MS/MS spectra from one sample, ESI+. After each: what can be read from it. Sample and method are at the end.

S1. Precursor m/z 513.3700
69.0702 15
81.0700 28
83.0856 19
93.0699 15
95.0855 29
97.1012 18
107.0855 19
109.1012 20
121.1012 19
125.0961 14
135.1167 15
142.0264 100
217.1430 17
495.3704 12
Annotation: Ranked ion formulas (unconfirmed): C29H54O5P+ (96% of fragment height). Small ions: 109.1012 C8H13+, 107.0855 C8H11+, 97.1012 C7H13+, 95.0855 C7H11+, 93.0699 C7H9+, 83.0856 C6H11+, 81.0700 C6H9+, 69.0702 C5H9+. tR 5.5 min.

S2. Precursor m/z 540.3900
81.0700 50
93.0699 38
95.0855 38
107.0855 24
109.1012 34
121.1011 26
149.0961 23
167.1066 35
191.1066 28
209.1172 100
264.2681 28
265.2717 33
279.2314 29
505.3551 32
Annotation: Tentative composition C30H54NO7+. Estimated probability 0.56. tR 5.5 min.
Assigned peaks: 81.0700 = C6H9+ | 93.0699 = C7H9+ | 95.0855 = C7H11+ | 107.0855 = C8H11+ | 109.1012 = C8H13+ | 167.1066 = C10H15O2+ | 191.1066 = C12H15O2+ | 209.1172 = C12H17O3+ | 264.2681 = C18H34N+ | 279.2314 = C18H31O2+ | 505.3551 = C30H49O6+ (loss of H2O + NH3)

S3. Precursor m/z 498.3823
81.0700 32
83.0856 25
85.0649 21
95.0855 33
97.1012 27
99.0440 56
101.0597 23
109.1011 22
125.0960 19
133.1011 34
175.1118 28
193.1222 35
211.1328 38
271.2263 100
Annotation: Small ions: 109.1011 C8H13+, 97.1012 C7H13+, 95.0855 C7H11+, 83.0856 C6H11+, 81.0700 C6H9+. tR 5.5 min.

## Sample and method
Sample origin: Homo sapiens
MS platform: Q Exactive
Run details: material: feces; clinical group: healthy; method: C18 positive ESI, Q Exactive; extract: ethanol-water (9:1)
Title: Amerindians UrbanizationGradient
Tags: feces, urine, skin, urban
